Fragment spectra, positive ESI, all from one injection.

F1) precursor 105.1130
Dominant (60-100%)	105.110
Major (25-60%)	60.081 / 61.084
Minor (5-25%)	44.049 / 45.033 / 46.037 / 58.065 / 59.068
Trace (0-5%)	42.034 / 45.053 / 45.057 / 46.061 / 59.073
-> By mass alone: 60.081 C3H10N+, 58.065 C3H8N+, 44.049 C2H6N+. The spectrum may be mixed. Retention time: 348 s. Collision energy 35.

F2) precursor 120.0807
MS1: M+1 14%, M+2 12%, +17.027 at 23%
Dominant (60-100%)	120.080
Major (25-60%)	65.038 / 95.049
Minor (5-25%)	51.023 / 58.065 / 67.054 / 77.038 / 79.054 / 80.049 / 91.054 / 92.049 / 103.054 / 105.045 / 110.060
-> Ion formula C8H10N+; adduct and structure open. Class: Pyridines and derivatives. Confidence 1.00. Retention time: 350 s. Collision energy 35.
Annotated peaks: m/z 51.023 C4H3+ loss of C4H7N | m/z 65.038 C5H5+ loss of C3H5N | m/z 67.054 C5H7+ loss of C3H3N | m/z 77.038 C6H5+ loss of C2H5N | m/z 79.054 C6H7+ loss of C2H3N | m/z 80.049 C5H6N+ loss of C3H4 | m/z 91.054 C7H7+ loss of CH3N | m/z 92.049 C6H6N+ loss of C2H4 | m/z 103.054 C8H7+ loss of NH3 | m/z 120.080 C8H10N+ (precursor)

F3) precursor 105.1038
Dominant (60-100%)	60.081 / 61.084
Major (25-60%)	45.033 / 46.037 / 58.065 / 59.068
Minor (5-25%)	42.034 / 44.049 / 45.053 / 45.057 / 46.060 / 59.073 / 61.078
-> By mass alone: 60.081 C3H10N+, 58.065 C3H8N+, 45.033 C2H5O+, 44.049 C2H6N+. The spectrum may be mixed. Retention time: 347 s. Collision energy 35.

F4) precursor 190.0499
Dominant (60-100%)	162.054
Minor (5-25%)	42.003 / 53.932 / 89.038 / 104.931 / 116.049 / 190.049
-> Likely Kynurenic acid, O=C(O)c1cc(=O)c2ccccc2[nH]1 (C10H7NO3, [M+H]+). Confidence 0.80. Retention time: 349 s. Collision energy 35.
Annotated peaks: m/z 89.038 C7H5+ | m/z 116.049 C8H6N+ loss of C2H2O3 | m/z 162.054 C9H8NO2+ loss of CO | m/z 190.049 C10H8NO3+ (precursor)
Chance of each structure for C10H7NO3 [M+H]+: 0.80 Kynurenic acid, O=C(O)c1cc(=O)c2ccccc2[nH]1 | 0.03 8-hydroxy-2-quinolinecarboxylic acid, O=C(O)c1ccc2cccc(O)c2n1 | 0.17 something else

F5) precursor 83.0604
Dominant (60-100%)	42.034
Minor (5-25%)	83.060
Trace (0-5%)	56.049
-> Ion formula C4H7N2+; adduct and structure open. Confidence 0.99. Retention time: 349 s. Collision energy 35.
Annotated peaks: m/z 42.034 C2H4N+ loss of C2H3N | m/z 83.060 C4H7N2+ (precursor)

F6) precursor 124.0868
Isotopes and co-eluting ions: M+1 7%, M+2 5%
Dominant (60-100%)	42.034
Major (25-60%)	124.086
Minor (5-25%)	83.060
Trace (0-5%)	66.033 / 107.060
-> C6H10N3+; most likely C6H9N3 as [M+H]+. No structure assigned. Confidence 0.86. Retention time: 350 s. Collision energy 35.
Annotated peaks: m/z 42.034 C2H4N+ loss of C4H6N2 | m/z 83.060 C4H7N2+ loss of C2H3N | m/z 124.086 C6H10N3+ (precursor)
Chance of each structure for C6H9N3 [M+H]+: 0.16 2,4,6-trimethyl-1,3,5-triazine, Cc1nc(C)nc(C)n1 | 0.84 something else

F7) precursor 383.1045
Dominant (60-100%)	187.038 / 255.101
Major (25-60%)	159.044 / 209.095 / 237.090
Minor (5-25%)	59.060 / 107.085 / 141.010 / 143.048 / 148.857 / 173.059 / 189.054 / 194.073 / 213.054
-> C22H20ClO4+; most likely C22H19ClO4 as [M+H]+. No structure assigned. Confidence 0.87. Retention time: 347 s. Collision energy 35.
Annotated peaks: m/z 107.085 C8H11+ | m/z 141.010 C7H6ClO+ | m/z 143.048 C10H7O+ | m/z 159.044 C10H7O2+ | m/z 173.059 C11H9O2+ | m/z 187.038 C11H7O3+ | m/z 189.054 C11H9O3+ | m/z 194.073 C14H10O+• | m/z 209.095 C15H13O+ | m/z 213.054 C13H9O3+ | m/z 237.090 C16H13O2+ | m/z 255.101 C16H15O3+
Chance of each structure for C22H19ClO4 [M+H]+: 0.13 O=C1C(=O)c2ccccc2C(O)=C1C1CCC(Oc2ccc(Cl)cc2)CC1 (in silico) | 0.87 something else

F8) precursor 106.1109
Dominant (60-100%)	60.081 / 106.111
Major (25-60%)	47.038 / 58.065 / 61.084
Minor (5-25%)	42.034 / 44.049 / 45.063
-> Losses from the precursor: C3H9N to 47.038. By mass alone: 60.081 C3H10N+. Retention time: 347 s. Collision energy 35.

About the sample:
Species: Homo sapiens
Instrument: Thermo Orbitrap Fusion Lumos Tribrid
Time: day 28 after CAR T infusion
Material: bone marrow serum
Clinical group: leukemia, long-term responder to CD19 CAR T therapy
Treatment: CD19 CAR T cell therapy
Method: HILIC positive
Sample metadata: outcome: Long-term responders
Data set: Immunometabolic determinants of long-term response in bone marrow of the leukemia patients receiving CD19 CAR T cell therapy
